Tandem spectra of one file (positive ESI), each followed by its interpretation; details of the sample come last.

spec = Spectrum(id=1, precursor=672.4571, masses=np.array([98.9831, 123.1157, 164.0083, 184.0434, 184.0748, 185.0766, 197.1137, 311.1102, 346.0773, 400.1385, 457.9778, 463.1959, 577.3007, 592.3318, 631.3903, 669.3156, 670.3339, 672.4471]), heights=np.array([4.7, 6.0, 5.1, 11.8, 100.0, 6.3, 6.9, 4.7, 5.2, 5.1, 6.1, 5.4, 5.6, 5.6, 8.3, 17.5, 8.3, 20.6]), ion=["H4O4P+", "C9H15+", "", "", "", "", "", "", "", "", "", "", "", "", "", "", "", ""])
Call: Tentative composition C36H67NO8P+. Elutes at 364 s.

spec = Spectrum(id=2, precursor=518.3223, masses=np.array([86.0942, 104.1079, 146.9829, 184.0726, 282.0866, 291.9243, 314.2604, 314.2814, 325.0397, 456.2582, 459.2499, 460.2577, 474.2886, 489.2361, 515.3240, 515.8189, 516.3197, 518.3212]), heights=np.array([4.3, 36.5, 8.0, 29.4, 3.6, 3.6, 3.6, 3.9, 3.8, 4.0, 43.4, 4.8, 3.6, 4.0, 7.3, 5.8, 6.8, 100.0]), ion=["", "C5H14NO+", "C2H5NaO4P+", "", "", "", "", "", "", "", "C21H41NaO7P+", "", "", "", "", "", "", "C24H50NNaO7P+ precursor"])
Call: Probably LPC 16:0, C24H50NO7P, as [M+Na]+. Elutes at 364 s.

spec = Spectrum(id=3, precursor=518.3218, masses=np.array([86.0937, 104.1069, 105.1100, 110.0617, 146.9828, 180.9567, 184.0728, 209.0588, 242.3020, 313.2729, 315.2936, 437.7668, 459.2474, 460.2491, 513.5508, 515.3170, 516.8145, 518.3251]), heights=np.array([7.3, 47.5, 6.5, 3.9, 9.6, 6.1, 26.4, 4.5, 4.1, 14.8, 4.4, 3.8, 66.1, 11.0, 4.2, 8.1, 5.5, 100.0]), ion=["", "C5H14NO+", "", "", "C2H5NaO4P+", "", "", "", "", "C19H37O3+", "", "", "C21H41NaO7P+", "", "", "", "", "C24H50NNaO7P+ precursor"])
Call: Probably LPC 16:0, C24H50NO7P, as [M+Na]+. Elutes at 365 s.

spec = Spectrum(id=4, precursor=679.5439, masses=np.array([104.1090, 125.0009, 184.0741, 185.0787, 239.2166, 312.2882, 326.3084, 337.1030, 369.7218, 520.5055, 536.5216, 537.4891, 538.5168, 539.5194, 540.5177, 676.5560, 677.5333, 679.5421]), heights=np.array([6.4, 4.5, 100.0, 12.2, 5.1, 4.8, 5.0, 9.5, 4.5, 7.4, 7.4, 36.8, 90.3, 41.4, 6.4, 16.4, 9.8, 19.0]), ion=["", "C2H6O4P+", "C5H15NO4P+", "", "", "C19H38NO2+", "", "", "", "C34H66NO2+", "", "", "C34H68NO3+", "", "", "", "", "C36H76N2O7P+ precursor"])
Call: Tentative composition C36H76N2O7P+. This scan alone may not settle the call. Elutes at 375 s.

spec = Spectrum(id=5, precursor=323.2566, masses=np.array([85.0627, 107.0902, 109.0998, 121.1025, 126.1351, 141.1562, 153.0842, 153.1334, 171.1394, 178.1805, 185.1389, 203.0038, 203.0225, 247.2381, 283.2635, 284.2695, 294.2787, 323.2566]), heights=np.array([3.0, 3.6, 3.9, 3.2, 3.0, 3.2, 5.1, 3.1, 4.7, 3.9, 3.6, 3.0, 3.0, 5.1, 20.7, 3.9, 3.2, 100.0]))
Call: The ion is C20H35O3+. This scan alone may not settle the call. Elutes at 379 s.

spec = Spectrum(id=6, precursor=265.2529, masses=np.array([81.0710, 83.0863, 95.0861, 97.0659, 97.1013, 109.1007, 121.1008, 123.1140, 125.1273, 135.1119, 137.1369, 149.1329, 163.1473, 167.1411, 177.1544, 247.2381, 248.2431, 265.2530]), heights=np.array([17.0, 20.0, 10.6, 9.7, 15.4, 12.4, 16.3, 9.4, 9.4, 9.0, 7.3, 20.0, 20.0, 7.8, 6.8, 58.3, 11.6, 100.0]), ion=["C6H9+", "C6H11+", "C7H11+", "C6H9O+", "C7H13+", "C8H13+", "C9H13+", "", "", "", "", "C11H17+", "C12H19+", "", "", "", "", "C18H33O+ precursor"])
Call: The ion is C18H33O+. Elutes at 381 s.

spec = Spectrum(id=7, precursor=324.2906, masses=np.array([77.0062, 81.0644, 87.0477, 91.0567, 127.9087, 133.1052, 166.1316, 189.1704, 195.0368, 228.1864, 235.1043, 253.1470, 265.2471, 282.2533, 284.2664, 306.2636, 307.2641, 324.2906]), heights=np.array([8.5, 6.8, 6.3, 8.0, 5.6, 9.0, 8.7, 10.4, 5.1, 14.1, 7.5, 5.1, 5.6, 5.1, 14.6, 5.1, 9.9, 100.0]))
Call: Tentative composition C20H38NO2+. Elutes at 382 s.

spec = Spectrum(id=8, precursor=679.5324, masses=np.array([184.0723, 185.0754, 186.0721, 266.2789, 308.2959, 326.3007, 365.1372, 502.4936, 520.5146, 536.4991, 537.4892, 538.4516, 538.5189, 539.5236, 540.5236, 676.5441, 677.5521, 679.5352]), heights=np.array([68.5, 9.0, 3.0, 2.5, 2.4, 3.3, 2.2, 2.3, 5.8, 7.0, 13.2, 4.7, 100.0, 26.3, 2.6, 11.1, 8.0, 21.0]), ion=["C5H15NO4P+", "", "", "", "", "", "", "", "", "", "", "", "C34H68NO3+", "", "", "", "", "C36H76N2O7P+ precursor"])
Call: Tentative composition C36H76N2O7P+. Elutes at 385 s.

spec = Spectrum(id=9, precursor=679.5356, masses=np.array([124.9986, 184.0733, 185.0719, 266.2849, 284.2951, 312.2922, 326.3030, 367.1686, 520.5220, 536.5010, 537.4872, 538.5187, 539.5208, 540.5258, 676.5417, 677.3938, 677.5447, 679.5365]), heights=np.array([4.1, 81.7, 6.9, 5.3, 5.4, 3.8, 9.4, 4.0, 5.1, 8.9, 18.0, 100.0, 24.6, 8.1, 15.5, 4.8, 14.5, 18.8]), ion=["", "C5H15NO4P+", "", "C18H36N+", "C18H38NO+", "", "C20H40NO2+", "", "", "C34H66NO3+", "", "C34H68NO3+", "", "", "", "", "", "C36H76N2O7P+ precursor"])
Call: Tentative composition C36H76N2O7P+. Elutes at 386 s.

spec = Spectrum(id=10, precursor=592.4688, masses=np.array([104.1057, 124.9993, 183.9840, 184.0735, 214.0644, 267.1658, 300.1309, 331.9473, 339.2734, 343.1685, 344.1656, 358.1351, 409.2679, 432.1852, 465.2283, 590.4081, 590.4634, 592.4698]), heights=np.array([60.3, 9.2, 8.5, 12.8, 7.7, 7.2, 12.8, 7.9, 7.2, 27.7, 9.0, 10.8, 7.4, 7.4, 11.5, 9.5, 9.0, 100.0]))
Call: Tentative composition C32H67NO6P+. Elutes at 388 s.

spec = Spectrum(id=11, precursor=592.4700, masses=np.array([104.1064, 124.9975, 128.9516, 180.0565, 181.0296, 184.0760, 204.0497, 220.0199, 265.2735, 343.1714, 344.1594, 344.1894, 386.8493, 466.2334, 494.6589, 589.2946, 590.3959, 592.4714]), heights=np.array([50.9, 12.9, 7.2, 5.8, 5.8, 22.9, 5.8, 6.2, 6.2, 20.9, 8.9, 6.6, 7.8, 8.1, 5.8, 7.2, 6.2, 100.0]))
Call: Tentatively the lipid LPC O-24:1 (C32H66NO6P, [M+H]+). Elutes at 389 s.

spec = Spectrum(id=12, precursor=299.2582, masses=np.array([81.0697, 83.0847, 95.0844, 96.0878, 97.1006, 123.1195, 137.1282, 141.1262, 142.1335, 151.1475, 165.1281, 169.1618, 183.1746, 245.2278, 253.2499, 263.2361, 281.2482, 299.2585]), heights=np.array([12.0, 5.5, 5.0, 7.1, 10.4, 7.7, 5.1, 28.1, 7.2, 7.1, 5.7, 8.1, 5.6, 28.7, 15.0, 15.9, 25.1, 100.0]), ion=["C6H9+", "C6H11+", "C7H11+", "", "C7H13+", "", "", "C9H17O+", "", "C11H19+", "", "", "C12H23O+", "C18H29+", "", "C18H31O+", "C18H33O2+", "C18H35O3+ precursor"])
Call: Likely formula C18H34O3 ([M+H]+, ion C18H35O3+). Elutes at 390 s.
Possible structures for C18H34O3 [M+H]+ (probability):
26% 10-Oxooctadecanoic acid, CCCCCCCCC(=O)CCCCCCCCC(=O)O
5% FA 18:1+1O, CCCCCCCCC1OC1CCCCCCCC(=O)O
69% something else

spec = Spectrum(id=13, precursor=799.5728, masses=np.array([227.1765, 337.2476, 355.2627, 356.2652, 373.2752, 508.5037, 538.5142, 709.5328, 727.5332, 728.5348, 745.5444, 746.5457, 763.5543, 764.5579, 765.5581, 781.5461, 782.5706, 783.5807]), heights=np.array([4.6, 4.6, 100.0, 23.4, 21.8, 4.6, 13.8, 4.9, 14.5, 10.6, 14.8, 10.8, 23.4, 11.5, 5.1, 7.9, 7.7, 5.8]), ion=["", "", "C24H35O2+", "", "C24H37O3+", "", "", "", "C48H71O5+", "", "C48H73O6+", "", "C48H75O7+", "", "", "", "", ""])
Call: Likely formula C48H78O9 ([M+H]+, ion C48H79O9+). Elutes at 393 s.
Possible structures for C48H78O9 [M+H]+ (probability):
22% CC(CCC(=O)OC1CCC2(C)C(C1)CC(O)C1C2CC(O)C2(C)C(C(C)CCC(=O)O)CCC12)C1CCC2C3C(O)CC4CC(O)CCC4(C)C3CC(O)C12C
22% CC(CCC(=O)OC(=O)CCC(C)C1CCC2C3C(O)CC4CC(O)CCC4(C)C3CC(O)C12C)C1CCC2C3C(O)CC4CC(O)CCC4(C)C3CC(O)C12C
56% something else

spec = Spectrum(id=14, precursor=821.5543, masses=np.array([168.0636, 257.1567, 355.2846, 356.2564, 357.2776, 413.2641, 431.2736, 432.2854, 522.5361, 548.5409, 560.4949, 646.6075, 657.6248, 667.5328, 674.0690, 778.6940, 818.5477, 821.5530]), heights=np.array([8.2, 7.4, 5.9, 7.0, 6.1, 14.5, 20.9, 10.6, 16.8, 8.2, 6.7, 7.6, 6.1, 7.8, 6.7, 7.0, 10.0, 100.0]), ion=["", "", "", "", "", "C24H38NaO4+", "", "", "", "", "", "", "", "", "", "", "", "C48H78NaO9+ precursor"])
Call: Tentative composition C48H78NaO9+. This scan alone may not settle the call. Elutes at 393 s.
Possible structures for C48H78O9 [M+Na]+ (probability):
14% CC(CCC(=O)OC1CCC2(C)C(C1)CC(O)C1C2CC(O)C2(C)C(C(C)CCC(=O)O)CCC12)C1CCC2C3C(O)CC4CC(O)CCC4(C)C3CC(O)C12C
86% something else

spec = Spectrum(id=15, precursor=799.5714, masses=np.array([184.0753, 214.1670, 227.1801, 287.1963, 337.2553, 355.2627, 356.2647, 373.2722, 391.2905, 538.5206, 727.5297, 728.5467, 745.5425, 746.5382, 763.5565, 764.5454, 781.5430, 796.5159]), heights=np.array([7.4, 6.7, 8.9, 9.4, 12.1, 100.0, 32.4, 10.3, 6.8, 14.7, 19.7, 12.5, 29.5, 24.4, 21.2, 13.6, 12.5, 7.4]), ion=["", "", "C17H23+", "", "C24H33O+", "C24H35O2+", "", "C24H37O3+", "", "", "C48H71O5+", "", "C48H73O6+", "", "C48H75O7+", "", "", ""])
Call: Likely formula C48H78O9 ([M+H]+, ion C48H79O9+). Class: Steroids and steroid derivatives. Elutes at 394 s.
Possible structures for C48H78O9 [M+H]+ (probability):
31% CC(CCC(=O)OC1CCC2(C)C(C1)CC(O)C1C2CC(O)C2(C)C(C(C)CCC(=O)O)CCC12)C1CCC2C3C(O)CC4CC(O)CCC4(C)C3CC(O)C12C
13% CC(CCC(=O)OC(=O)CCC(C)C1CCC2C3C(O)CC4CC(O)CCC4(C)C3CC(O)C12C)C1CCC2C3C(O)CC4CC(O)CCC4(C)C3CC(O)C12C
56% something else

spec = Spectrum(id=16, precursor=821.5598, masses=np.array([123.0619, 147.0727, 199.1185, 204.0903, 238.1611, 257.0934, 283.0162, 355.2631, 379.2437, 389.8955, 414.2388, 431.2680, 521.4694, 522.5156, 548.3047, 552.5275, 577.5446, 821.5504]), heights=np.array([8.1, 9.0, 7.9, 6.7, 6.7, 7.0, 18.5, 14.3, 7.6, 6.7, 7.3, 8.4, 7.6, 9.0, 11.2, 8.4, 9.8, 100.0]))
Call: Tentative composition C48H78NaO9+. This scan alone may not settle the call. Elutes at 394 s.

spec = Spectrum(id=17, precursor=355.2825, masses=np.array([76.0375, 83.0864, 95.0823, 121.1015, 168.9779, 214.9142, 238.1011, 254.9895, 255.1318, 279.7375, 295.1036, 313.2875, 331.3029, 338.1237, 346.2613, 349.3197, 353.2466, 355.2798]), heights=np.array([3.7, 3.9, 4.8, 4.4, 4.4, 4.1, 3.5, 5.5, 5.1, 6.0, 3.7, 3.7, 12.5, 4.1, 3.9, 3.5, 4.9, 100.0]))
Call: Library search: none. No confident formula. Small ions: 121.1015 C9H13+, 83.0864 C6H11+. Elutes at 396 s.

spec = Spectrum(id=18, precursor=693.5612, masses=np.array([80.9517, 184.0750, 308.2983, 326.3032, 340.3164, 360.7915, 509.7656, 514.4536, 549.4812, 550.5233, 551.2672, 551.5209, 552.5329, 553.5380, 554.5463, 625.3739, 691.5245, 693.5546]), heights=np.array([7.8, 19.9, 7.8, 17.7, 8.2, 6.3, 6.3, 10.7, 15.2, 31.3, 6.3, 14.1, 100.0, 46.2, 6.5, 6.3, 10.7, 28.4]), ion=["", "C12H10NO+", "", "C20H40NO2+", "", "", "", "", "", "", "", "", "C35H70NO3+", "", "", "", "", "C37H78N2O7P+ precursor"])
Call: Likely formula C37H77N2O7P ([M+H]+, ion C37H78N2O7P+). This scan alone may not settle the call. Elutes at 396 s.

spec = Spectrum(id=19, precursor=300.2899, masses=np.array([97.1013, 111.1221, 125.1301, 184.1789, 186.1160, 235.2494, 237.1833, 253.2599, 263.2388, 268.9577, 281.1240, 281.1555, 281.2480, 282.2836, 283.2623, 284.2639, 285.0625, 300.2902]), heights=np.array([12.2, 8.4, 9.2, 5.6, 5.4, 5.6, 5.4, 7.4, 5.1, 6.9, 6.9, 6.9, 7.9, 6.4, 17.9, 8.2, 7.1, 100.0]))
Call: The ion is C18H38NO2+. Elutes at 397 s.

spec = Spectrum(id=20, precursor=679.5439, masses=np.array([125.0009, 184.0742, 185.0771, 312.2936, 326.2837, 326.3062, 520.4963, 536.5010, 537.4899, 538.5231, 539.5231, 539.5729, 540.5219, 676.5542, 677.4365, 677.4785, 677.5458, 679.5370]), heights=np.array([4.2, 79.8, 14.5, 4.3, 4.6, 5.1, 3.5, 5.3, 16.4, 100.0, 32.3, 3.3, 9.0, 10.6, 3.3, 4.3, 14.1, 15.9]), ion=["C2H6O4P+", "C5H15NO4P+", "", "", "C23H36N+", "C20H40NO2+", "", "C34H66NO3+", "", "", "", "", "", "", "", "", "", "C36H76N2O7P+ precursor"])
Call: Tentative composition C36H76N2O7P+. This scan alone may not settle the call. Elutes at 399 s.

spec = Spectrum(id=21, precursor=693.5591, masses=np.array([184.0735, 282.2712, 292.2885, 308.3002, 326.3106, 337.1086, 425.3200, 431.1957, 534.5312, 535.5373, 550.5207, 550.5669, 551.4798, 552.3214, 552.5357, 553.5355, 691.5459, 693.5500]), heights=np.array([18.8, 8.4, 5.6, 11.4, 12.8, 6.0, 7.2, 6.7, 7.5, 7.5, 27.9, 9.5, 8.8, 6.5, 100.0, 46.1, 14.6, 21.2]), ion=["C5H15NO4P+", "", "", "", "", "", "", "", "", "", "C35H68NO3+", "", "C31H68O5P+", "", "C35H70NO3+", "", "", "C37H78N2O7P+ precursor"])
Call: The ion is C37H78N2O7P+. Class: Organic phosphoric acids and derivatives. This scan alone may not settle the call. Elutes at 401 s.

spec = Spectrum(id=22, precursor=279.2322, masses=np.array([79.0540, 81.0697, 83.0867, 95.0850, 109.1007, 121.1033, 123.1156, 137.0987, 137.1309, 147.1187, 151.1452, 161.1332, 209.1528, 223.1720, 237.1858, 243.2109, 261.2210, 279.2318]), heights=np.array([2.9, 23.1, 3.0, 30.5, 30.7, 5.0, 22.3, 3.9, 10.1, 5.1, 3.3, 3.4, 3.8, 3.4, 7.0, 5.0, 9.6, 100.0]), ion=["C6H7+", "C6H9+", "C6H11+", "C7H11+", "C8H13+", "", "", "", "", "", "", "C12H17+", "C13H21O2+", "", "C15H25O2+", "C18H27+", "C18H29O+", "C18H31O2+ precursor"])
Call: Probably FA 18:3, C18H30O2, as [M+H]+. Elutes at 407 s.

spec = Spectrum(id=23, precursor=279.2321, masses=np.array([81.0697, 95.0850, 107.0840, 109.1002, 110.1040, 123.1164, 137.1318, 141.0879, 149.1327, 151.1474, 165.1289, 179.1430, 181.1229, 195.1382, 209.1538, 223.1664, 261.2212, 279.2323]), heights=np.array([30.6, 28.2, 5.3, 30.4, 3.4, 24.8, 8.4, 3.3, 4.2, 5.6, 3.3, 6.2, 3.4, 3.2, 4.8, 3.2, 5.0, 100.0]), ion=["C6H9+", "C7H11+", "", "C8H13+", "", "C9H15+", "C10H17+", "", "C11H17+", "C11H19+", "", "C12H19O+", "C11H17O2+", "C12H19O2+", "C13H21O2+", "", "C18H29O+", "C18H31O2+ precursor"])
Call: Probably FA 18:3, C18H30O2, as [M+H]+. Elutes at 408 s.

spec = Spectrum(id=24, precursor=279.2312, masses=np.array([81.0694, 82.0745, 95.0842, 109.1012, 123.0820, 123.1170, 124.1208, 127.0759, 133.1104, 137.1336, 138.1338, 195.1351, 209.1568, 223.1686, 243.2071, 261.2239, 262.2238, 279.2314]), heights=np.array([41.5, 6.8, 23.8, 63.1, 8.1, 23.2, 9.4, 8.5, 7.0, 21.8, 7.6, 8.1, 9.6, 7.4, 10.5, 14.0, 7.2, 100.0]), ion=["C6H9+", "", "", "C8H13+", "", "C9H15+", "", "C7H11O2+", "", "C10H17+", "", "", "", "C14H23O2+", "", "", "", "C18H31O2+ precursor"])
Call: The ion is C18H31O2+. This scan alone may not settle the call. Elutes at 409 s.

spec = Spectrum(id=25, precursor=679.5345, masses=np.array([184.0732, 185.0741, 252.2696, 266.2894, 268.2652, 294.2818, 308.2949, 326.3069, 337.1060, 520.5090, 536.5099, 537.4891, 538.5197, 539.5234, 540.5213, 676.5508, 677.4212, 677.5546]), heights=np.array([99.1, 6.9, 3.6, 4.9, 3.3, 4.1, 7.5, 8.5, 3.1, 8.3, 5.0, 24.6, 100.0, 28.8, 5.5, 9.0, 3.7, 11.9]), ion=["C5H15NO4P+", "", "", "", "", "", "C20H38NO+", "C20H40NO2+", "", "C34H66NO2+", "", "", "C34H68NO3+", "", "", "", "", ""])
Call: Tentative composition C36H76N2O7P+. Elutes at 412 s.

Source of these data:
Organism or sample type: Homo sapiens
MS platform: impact
Preparation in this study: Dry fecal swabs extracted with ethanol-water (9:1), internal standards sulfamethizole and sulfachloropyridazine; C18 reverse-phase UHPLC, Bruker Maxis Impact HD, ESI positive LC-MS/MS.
Clinical group: healthy
Material: feces
Extract: ethanol-water (9:1)
Time: day 18
Method: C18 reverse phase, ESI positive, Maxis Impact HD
Study: Malawi Legume Study
